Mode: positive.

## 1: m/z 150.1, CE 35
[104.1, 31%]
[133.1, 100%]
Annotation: Tentative composition C5H12NO2S+. This scan alone may not settle the call. Observed at 7.7 min.

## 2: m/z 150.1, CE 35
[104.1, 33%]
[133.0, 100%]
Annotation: Tentative composition C5H12NO2S+. This scan alone may not settle the call. Observed at 7.8 min.

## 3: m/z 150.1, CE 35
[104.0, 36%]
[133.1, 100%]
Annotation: Tentative composition C5H12NO2S+. This scan alone may not settle the call. Observed at 7.8 min.

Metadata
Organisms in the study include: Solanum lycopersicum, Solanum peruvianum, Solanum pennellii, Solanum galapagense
Acquired on: LTQ-FT (Thermo Fisher Scientific)
Run details: organism: Solanum lycopersicum; tissue: fruit; cultivar: Micro-Tom
Dataset: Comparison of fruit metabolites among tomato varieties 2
